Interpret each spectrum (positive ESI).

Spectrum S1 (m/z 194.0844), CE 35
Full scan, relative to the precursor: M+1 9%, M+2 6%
194.085, 100 [C7H16NO3S+ (precursor)]; 148.112, 7; 147.080, 13;
135.044, 9; 123.011, 39 [C3H7O3S+ (C4H9N lost)]; 72.081, 87 [C4H10N+];
71.074, 9; 70.066, 3; 59.050, 3;
58.066, 2
Assignment: [M+H-H2O]+ of C7H17NO4S; a weak lead is 3-[2-hydroxypropyl(methyl)amino]propane-1-sulfonic acid, CC(O)CN(C)CCCS(=O)(=O)O or something close to it. Estimated probability 0.50. Eluted at 4.5 min.
Ranked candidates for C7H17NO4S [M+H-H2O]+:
  3-[2-hydroxypropyl(methyl)amino]propane-1-sulfonic acid, CC(O)CN(C)CCCS(=O)(=O)O: 0.27
  C[N+](C)(CCO)CCCS(=O)(=O)[O-]: 0.03
  something else: 0.70

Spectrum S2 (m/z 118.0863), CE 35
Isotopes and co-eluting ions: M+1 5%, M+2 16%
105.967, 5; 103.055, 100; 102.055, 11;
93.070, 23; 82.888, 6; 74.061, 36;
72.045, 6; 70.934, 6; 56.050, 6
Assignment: Composition C5H12NO2+; not identified further. Much of the strong signal is not assigned to this ion. Eluted at 4.6 min.

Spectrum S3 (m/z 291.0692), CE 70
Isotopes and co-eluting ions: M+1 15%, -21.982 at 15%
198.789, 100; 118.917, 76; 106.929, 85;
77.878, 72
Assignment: Composition C10H12N4NaO5+; not identified further. This ion alone may not settle the call. Much of the strong signal is not assigned to this ion. Eluted at 4.9 min.

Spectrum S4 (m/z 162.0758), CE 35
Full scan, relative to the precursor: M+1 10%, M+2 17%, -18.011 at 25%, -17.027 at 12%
162.076, 29 [C6H12NO4+ (precursor)]; 150.890, 7; 144.066, 14 [C6H10NO3+ (H2O lost)];
130.050, 23 [C5H8NO3+ (CH4O lost)]; 116.071, 62 [C5H10NO2+ (CH2O2 lost)]; 100.973, 9;
97.029, 29 [C5H5O2+ (CH7NO2 lost)]; 84.045, 100 [C4H6NO+ (C2H6O3 lost)]; 70.030, 12 [C3H4NO+ (C3H8O3 lost)]
Assignment: Likely Glutamic acid gamma methyl ester, COC(=O)CCC(N)C(=O)O (C6H11NO4, [M+H]+). Likely class: Carboxylic acids and derivatives. Estimated probability 0.82. Eluted at 4.9 min.
Ranked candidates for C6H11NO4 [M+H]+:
  Glutamic acid gamma methyl ester, COC(=O)CCC(N)C(=O)O: 0.82
  something else: 0.18

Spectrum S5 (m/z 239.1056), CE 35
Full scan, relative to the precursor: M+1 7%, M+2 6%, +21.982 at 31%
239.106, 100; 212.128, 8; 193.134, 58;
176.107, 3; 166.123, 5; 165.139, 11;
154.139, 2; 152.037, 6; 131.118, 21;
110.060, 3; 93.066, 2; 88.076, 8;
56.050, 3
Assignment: Ion formula probably C8H19N2O4S+. Eluted at 5.3 min.

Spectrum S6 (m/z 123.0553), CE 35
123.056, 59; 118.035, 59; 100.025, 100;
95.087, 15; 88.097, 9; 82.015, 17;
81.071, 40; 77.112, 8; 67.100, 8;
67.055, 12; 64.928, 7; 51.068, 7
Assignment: Small ions: 67.055 C5H7+. Formula: undetermined. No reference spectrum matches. The spectrum may be mixed. Eluted at 5.4 min.

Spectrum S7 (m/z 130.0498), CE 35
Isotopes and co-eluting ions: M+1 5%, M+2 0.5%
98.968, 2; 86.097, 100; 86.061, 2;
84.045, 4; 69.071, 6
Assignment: Ion formula probably C5H8NO3+. The call may need more than this one scan. Much of the strong signal is not assigned to this ion. Eluted at 5.4 min.

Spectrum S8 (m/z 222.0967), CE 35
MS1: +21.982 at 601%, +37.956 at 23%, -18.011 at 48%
158.067, 77; 144.066, 73 [C6H10NO3+ (C2H6O3 lost)]; 126.055, 30 [C6H8NO2+ (C2H8O4 lost)];
97.029, 39 [C5H5O2+]; 81.886, 25; 68.059, 27;
60.045, 100 [C2H6NO+]
Assignment: Ion formula probably C8H16NO6+. Estimated probability 0.87. Eluted at 5.6 min.
Ranked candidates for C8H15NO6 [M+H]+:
  N-Acetyl-glucopyranosylamine, CC(=O)NC1OC(CO)C(O)C(O)C1O: 0.16
  N-Acetyl-D-Mannosamine, CC(=O)NC(C=O)C(O)C(O)C(O)CO: 0.07
  N-acetylglucosamine, CC(=O)NC1C(O)OC(CO)C(O)C1O: 0.04
  something else: 0.73

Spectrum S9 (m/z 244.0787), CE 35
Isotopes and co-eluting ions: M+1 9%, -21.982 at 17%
244.079, 100 [C8H15NNaO6+ (precursor)]; 223.792, 5; 144.943, 4;
144.031, 4 [C5H6NO4+]; 134.049, 4; 132.038, 4;
121.101, 5; 97.102, 6 [C7H13+]; 95.086, 6 [C7H11+];
91.055, 4 [C7H7+]; 83.086, 7 [C6H11+]; 81.071, 6 [C6H9+];
72.081, 25 [C4H10N+]; 69.071, 5 [C5H9+]
Assignment: Ion formula probably C8H15NNaO6+. This ion alone may not settle the call. Estimated probability 0.86. Eluted at 5.6 min.

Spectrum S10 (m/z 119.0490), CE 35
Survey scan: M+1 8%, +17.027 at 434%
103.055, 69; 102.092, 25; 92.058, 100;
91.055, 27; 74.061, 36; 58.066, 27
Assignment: Ion formula probably C8H7O+. Possibly formed in the source. Much of the strong signal is not assigned to this ion. Eluted at 5.8 min.

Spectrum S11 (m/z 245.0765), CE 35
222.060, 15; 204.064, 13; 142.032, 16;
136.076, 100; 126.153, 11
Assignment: Formula candidates: C10H17N2OS2+ (score 0.47, explains 71%); C9H13N2O6+ (score 0.23, explains 55%). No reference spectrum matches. Eluted at 6.1 min.

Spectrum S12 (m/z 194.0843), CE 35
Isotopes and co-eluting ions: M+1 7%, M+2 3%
194.085, 100 [C7H16NO3S+ (precursor)]; 165.151, 3; 148.112, 8;
147.081, 10; 141.022, 4; 135.044, 8;
124.111, 3; 123.011, 44 [C3H7O3S+ (C4H9N lost)]; 87.118, 3;
72.081, 92 [C4H10N+]; 71.074, 7; 70.066, 3;
58.066, 4; 52.908, 2
Assignment: [M+H-H2O]+ of C7H17NO4S; a weak lead is 3-[2-hydroxypropyl(methyl)amino]propane-1-sulfonic acid, CC(O)CN(C)CCCS(=O)(=O)O or something close to it. Estimated probability 0.50. Eluted at 6.2 min.
Ranked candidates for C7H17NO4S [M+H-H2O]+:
  3-[2-hydroxypropyl(methyl)amino]propane-1-sulfonic acid, CC(O)CN(C)CCCS(=O)(=O)O: 0.27
  C[N+](C)(CCO)CCCS(=O)(=O)[O-]: 0.03
  something else: 0.70

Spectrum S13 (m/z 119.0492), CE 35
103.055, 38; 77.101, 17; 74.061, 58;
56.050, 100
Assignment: Ion formula probably C8H7O+. Possibly formed in the source. Much of the strong signal is not assigned to this ion. The spectrum may be mixed. Eluted at 6.3 min.

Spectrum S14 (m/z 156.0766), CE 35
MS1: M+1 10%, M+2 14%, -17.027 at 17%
156.077, 19 [C6H10N3O2+ (precursor)]; 110.072, 100 [C5H8N3+ (CH2O2 lost)]; 95.061, 11 [C5H7N2+ (CH3NO2 lost)];
83.061, 3
Assignment: [M+H]+ of C6H9N3O2; probably histidine, NC(Cc1c[nH]cn1)C(=O)O or a near isomer. Likely class: Carboxylic acids and derivatives. Estimated probability 0.78. Eluted at 6.5 min.
Ranked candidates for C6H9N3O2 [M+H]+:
  histidine, NC(Cc1c[nH]cn1)C(=O)O: 0.45
  something else: 0.55

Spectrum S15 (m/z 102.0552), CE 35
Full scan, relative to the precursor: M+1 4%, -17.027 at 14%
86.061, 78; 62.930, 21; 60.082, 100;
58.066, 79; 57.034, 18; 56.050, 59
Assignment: Ion formula probably C4H8NO2+. Eluted at 6.8 min.

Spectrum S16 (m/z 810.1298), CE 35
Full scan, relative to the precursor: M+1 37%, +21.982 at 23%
373.967, 6; 303.172, 6; 303.138, 100;
201.070, 18; 184.097, 15; 175.054, 11;
159.059, 51 [C6H11N2OS+]; 136.062, 49; 132.049, 5 [C5H10NOS+];
126.995, 6; 103.022, 6 [C4H7OS+ from *CCSC(C)=O]; 99.056, 13 [C4H7N2O+];
88.022, 9 [C3H6NS+]
Assignment: Likely Acetyl-CoA, CC(=O)SCCNC(=O)CCNC(=O)C(O)C(C)(C)COP(=O)(O)OP(=O)(O)OCC1OC(n2cnc3c(N)ncnc32)C(O)C1OP(=O)(O)O (C23H38N7O17P3S, [M+H]+). Likely class: Fatty Acyls. Estimated probability 0.81. Eluted at 6.8 min.
Ranked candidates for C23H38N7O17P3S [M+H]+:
  Acetyl-CoA, CC(=O)SCCNC(=O)CCNC(=O)C(O)C(C)(C)COP(=O)(O)OP(=O)(O)OCC1OC(n2cnc3c(N)ncnc32)C(O)C1OP(=O)(O)O: 0.81
  something else: 0.19

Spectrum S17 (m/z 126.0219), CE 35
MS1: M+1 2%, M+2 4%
126.022, 100 [C2H8NO3S+ (precursor)]; 108.996, 3 [C2H5O3S+ (NH3 lost)]; 108.012, 54 [C2H6NO2S+ (H2O lost)]
Assignment: Best structure, with high confidence: Taurine, NCCS(=O)(=O)O (C2H7NO3S, [M+H]+). Likely class: Organic sulfonic acids and derivatives. Estimated probability 0.93. Eluted at 7.2 min.
Ranked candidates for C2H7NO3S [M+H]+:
  Taurine, NCCS(=O)(=O)O: 0.93
  something else: 0.07

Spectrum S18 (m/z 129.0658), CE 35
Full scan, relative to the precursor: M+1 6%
129.066, 39 [C5H9N2O2+ (precursor)]; 83.061, 100 [C4H7N2+ (CH2O2 lost)]
Assignment: Tentatively Glutamine, NC(=O)CCC(N)C(=O)O (C5H10N2O3, [M+H-H2O]+). This ion alone may not settle the call. Estimated probability 0.54. Eluted at 7.2 min.

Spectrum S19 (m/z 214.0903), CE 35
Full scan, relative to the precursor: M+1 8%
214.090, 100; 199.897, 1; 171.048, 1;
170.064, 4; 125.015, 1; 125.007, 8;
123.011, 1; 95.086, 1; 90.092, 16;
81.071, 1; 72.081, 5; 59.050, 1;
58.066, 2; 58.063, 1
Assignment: Ion formula probably C7H18NO4S+. What was isolated is the M+2 isotope of that ion. Estimated probability 0.64. Eluted at 7.5 min.

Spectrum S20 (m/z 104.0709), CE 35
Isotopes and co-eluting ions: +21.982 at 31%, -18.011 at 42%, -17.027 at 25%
104.071, 28 [C4H10NO2+ (precursor)]; 87.045, 100 [C4H7O2+ (NH3 lost)]; 86.060, 52 [C4H8NO+ (H2O lost)];
69.034, 22 [C4H5O+ (H2O + NH3 lost)]; 62.930, 20; 60.082, 30 [C3H10N+ (CO2 lost)];
58.066, 36 [C3H8N+ (CH2O2 lost)]; 57.034, 7 [C3H5O+ (CH5NO lost)]
Assignment: Likely gamma-Aminobutyric acid, NCCCC(=O)O (C4H9NO2, [M+H]+). Estimated probability 0.72. Eluted at 7.6 min.
Ranked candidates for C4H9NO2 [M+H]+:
  gamma-Aminobutyric acid, NCCCC(=O)O: 0.72
  something else: 0.28

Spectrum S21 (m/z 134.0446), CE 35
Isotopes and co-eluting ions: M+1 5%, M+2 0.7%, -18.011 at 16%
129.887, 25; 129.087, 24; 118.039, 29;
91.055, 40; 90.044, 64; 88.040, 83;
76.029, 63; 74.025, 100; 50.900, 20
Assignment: Precursor loses CH2O2 to 88.040, C2H4O2 to 74.025. Small ions: 88.040 C3H6NO2+, 74.025 C2H4NO2+. Formula: undetermined. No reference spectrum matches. Eluted at 8.2 min.

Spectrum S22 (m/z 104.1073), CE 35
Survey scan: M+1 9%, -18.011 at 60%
104.107, 100 [C5H14NO+ (precursor)]; 86.061, 2; 69.878, 1;
62.930, 2; 60.082, 12 [C3H10N+ (C2H4O lost)]; 58.066, 5 [C3H8N+ (C2H6O lost)]
Assignment: [M]+ of C5H14NO; a weak lead is Choline, C[N+](C)(C)CCO or something close to it. Likely class: Organonitrogen compounds. Estimated probability 0.57. Eluted at 8.2 min.
Ranked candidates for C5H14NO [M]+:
  Choline, C[N+](C)(C)CCO: 0.37
  something else: 0.63

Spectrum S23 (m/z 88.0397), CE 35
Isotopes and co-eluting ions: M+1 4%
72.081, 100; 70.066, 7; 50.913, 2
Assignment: Formula: undetermined. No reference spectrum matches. Eluted at 8.2 min.

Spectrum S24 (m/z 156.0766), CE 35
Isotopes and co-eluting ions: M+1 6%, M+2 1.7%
156.077, 17 [C6H10N3O2+ (precursor)]; 110.072, 100 [C5H8N3+ (CH2O2 lost)]; 95.061, 7 [C5H7N2+ (CH3NO2 lost)];
83.061, 3
Assignment: [M+H]+ of C6H9N3O2; probably histidine, NC(Cc1c[nH]cn1)C(=O)O or a near isomer. Likely class: Carboxylic acids and derivatives. Estimated probability 0.78. Eluted at 8.3 min.
Ranked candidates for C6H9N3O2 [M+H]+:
  histidine, NC(Cc1c[nH]cn1)C(=O)O: 0.45
  something else: 0.55

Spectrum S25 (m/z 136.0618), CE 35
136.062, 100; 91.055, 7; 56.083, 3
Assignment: Ion formula probably C5H6N5+. Possibly formed in the source. Eluted at 8.8 min.

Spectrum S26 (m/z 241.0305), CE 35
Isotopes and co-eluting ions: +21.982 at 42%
171.113, 99; 161.921, 11; 151.983, 84 [C3H6NO2S2+ (C3H7NO2 lost)];
136.075, 12; 126.092, 14; 125.108, 35;
122.028, 42 [C3H8NO2S+]; 120.012, 100 [C3H6NO2S+]; 112.042, 12;
74.025, 37 [C2H4NO2+]; 74.007, 13 [C2H4NS+]
Assignment: Likely Cystine, NC(CSSCC(N)C(=O)O)C(=O)O (C6H12N2O4S2, [M+H]+). Likely class: Carboxylic acids and derivatives. Estimated probability 0.85. Eluted at 9.0 min.
Ranked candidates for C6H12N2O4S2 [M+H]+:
  Cystine, NC(CSSCC(N)C(=O)O)C(=O)O: 0.85
  something else: 0.15

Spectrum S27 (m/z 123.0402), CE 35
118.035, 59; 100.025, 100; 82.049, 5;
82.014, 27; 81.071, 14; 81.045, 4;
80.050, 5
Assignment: Likely magnesium adduct ion: MgC4H7N2O+. Estimated probability 0.89. Eluted at 9.2 min.

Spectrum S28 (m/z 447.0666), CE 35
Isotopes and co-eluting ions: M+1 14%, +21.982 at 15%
190.970, 2; 128.060, 2; 124.017, 2;
112.051, 100 [C4H6N3O+]; 97.029, 6 [C5H5O2+]
Assignment: [M+H]+ of C11H20N4O11P2; probably Cdp-ethanolamine, NCCOP(=O)(O)OP(=O)(O)OCC1OC(n2ccc(N)nc2=O)C(O)C1O or a near isomer. Likely class: Pyrimidine nucleotides. Estimated probability 0.83. Eluted at 9.3 min.
Ranked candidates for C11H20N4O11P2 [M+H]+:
  Cdp-ethanolamine, NCCOP(=O)(O)OP(=O)(O)OCC1OC(n2ccc(N)nc2=O)C(O)C1O: 0.50
  NCCOP(=O)(OCC1OC(n2ccc(N)nc2=O)C(O)C1O)OP(=O)(O)O: 0.04
  something else: 0.46

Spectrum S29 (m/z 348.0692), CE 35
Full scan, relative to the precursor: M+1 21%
300.892, 7; 262.000, 6; 237.063, 5;
136.062, 100; 97.029, 7 [C5H5O2+]; 61.962, 5
Assignment: Tentatively adenosine 5'-monophosphate, Nc1ncnc2c1ncn2C1OC(COP(=O)(O)O)C(O)C1O (C10H14N5O7P, [M+H]+). Estimated probability 0.55. Eluted at 9.4 min.
Ranked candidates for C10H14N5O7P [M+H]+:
  adenosine 5'-monophosphate, Nc1ncnc2c1ncn2C1OC(COP(=O)(O)O)C(O)C1O: 0.55
  2'-Adenylic acid, Nc1ncnc2c1ncn2C1OC(CO)C(O)C1OP(=O)(O)O: 0.07
  N=c1ncn(C2OC(COP(=O)(O)O)C(O)C2O)c2nc[nH]c12: 0.03
  something else: 0.35

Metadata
Sample origin: Homo sapiens
Mass spectrometer: Thermo Q Exactive Orbitrap
Preparation in this study: Cells rinsed in ice-cold ammonium acetate, extracted with 80% methanol, dried, resuspended in water/acetonitrile; ZIC-pHILIC HILIC column, Q-Exactive, polarity switching, MS1 resolution 70,000.
Material: primary NK cells from blood
Treatment: IL-2 and IL-15 stimulation
Time: day 3
Study: Primary human and mouse NK cell metabolomics
